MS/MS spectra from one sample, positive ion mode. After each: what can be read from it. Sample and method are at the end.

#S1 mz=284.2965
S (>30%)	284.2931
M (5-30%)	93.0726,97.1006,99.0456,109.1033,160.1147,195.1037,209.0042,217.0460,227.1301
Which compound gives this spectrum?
Likely formula C18H37NO ([M+H]+, ion C18H38NO+). RT = 495 s

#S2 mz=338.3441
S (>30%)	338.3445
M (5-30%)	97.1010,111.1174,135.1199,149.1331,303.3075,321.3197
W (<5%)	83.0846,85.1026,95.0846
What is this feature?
Probably FA 22:1 amide, C22H43NO, as [M+H]+. RT = 495 s

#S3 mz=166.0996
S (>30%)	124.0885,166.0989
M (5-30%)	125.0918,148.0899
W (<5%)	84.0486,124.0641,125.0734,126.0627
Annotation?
Precursor loses C2H2O to 124.0885. Candidate ion formulas, none certain: C6H17NO2P+ (score 0.08, explains 45%). RT = 504 s

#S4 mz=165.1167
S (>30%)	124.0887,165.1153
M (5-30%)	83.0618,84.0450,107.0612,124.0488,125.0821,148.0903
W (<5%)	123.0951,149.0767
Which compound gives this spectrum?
Precursor loses NH3 to 148.0903. RT = 505 s

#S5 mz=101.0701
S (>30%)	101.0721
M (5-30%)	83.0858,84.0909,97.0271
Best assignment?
Best ion formula, uncertain: C4H9N2O+. A better scan would help confirm this. RT = 508 s

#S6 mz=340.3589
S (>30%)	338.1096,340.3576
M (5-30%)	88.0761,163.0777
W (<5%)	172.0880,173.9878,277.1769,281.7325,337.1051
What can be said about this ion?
Best ion formula, uncertain: C22H46NO+. A better scan would help confirm this. RT = 509 s

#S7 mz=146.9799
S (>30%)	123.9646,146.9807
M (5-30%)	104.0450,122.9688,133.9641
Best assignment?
Likely inorganic or metal-containing ion. RT = 510 s

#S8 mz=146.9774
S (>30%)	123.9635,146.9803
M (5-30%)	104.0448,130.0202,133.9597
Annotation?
Likely inorganic or metal-containing ion. RT = 510 s

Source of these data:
Organism or sample type: Homo sapiens
Acquired on: impact
Time: day 18
Clinical group: healthy
Extract: ethanol-water (9:1)
Material: feces
Method: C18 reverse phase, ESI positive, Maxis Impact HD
Title: Malawi Legume Study
